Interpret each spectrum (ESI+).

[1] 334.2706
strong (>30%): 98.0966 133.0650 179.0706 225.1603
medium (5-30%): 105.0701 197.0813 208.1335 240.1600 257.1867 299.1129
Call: Small ions: 105.0701 C8H9+, 98.0966 C6H12N+. Ranked ion formulas (unconfirmed): C16H36N3O4+ (49% of fragment height). It comes off at 266 s.

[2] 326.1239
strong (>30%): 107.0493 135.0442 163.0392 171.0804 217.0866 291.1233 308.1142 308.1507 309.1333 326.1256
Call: Mass differences fit H2O to 308.1142. Fragment formulas: 308.1142 C15H18NO6+, 217.0866 C13H13O3+, 171.0804 C12H11O+, 163.0392 C9H7O3+, 135.0442 C8H7O2+, 107.0493 C7H7O+. Ion formula probably C15H20NO7+. It comes off at 267 s.
Structure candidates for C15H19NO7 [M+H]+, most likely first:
- O=C(O)CCCC(NC(Cc1ccc(O)cc1)C(=O)O)C(=O)O 11%
- none of these 89%

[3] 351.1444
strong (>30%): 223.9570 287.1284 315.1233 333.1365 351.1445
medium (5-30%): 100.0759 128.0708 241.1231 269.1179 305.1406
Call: Mass differences fit 2 H2O to 315.1233, CH2O2 + H2O to 287.1284. Fragment formulas: 315.1233 C18H19O5+, 287.1284 C17H19O4+. Ion C18H23O7+, likely [M+H]+ of C18H22O7; structure open. It comes off at 268 s.

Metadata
Source given for the study: environmental samples
MS platform: Q Exactive
Study design: Marine dissolved organic matter was extracted from seawater at Ocean Station Papa during the EXPORTS 2018 cruise. Dark bioassay incubations were sampled at initial and stationary phases to track changes in organic matter composition and bacterioplankton. The design compares initial and final time points within incubation experiments.
Extract: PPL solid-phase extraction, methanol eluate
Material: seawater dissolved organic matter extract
Setting: dark incubation experiment
Dataset: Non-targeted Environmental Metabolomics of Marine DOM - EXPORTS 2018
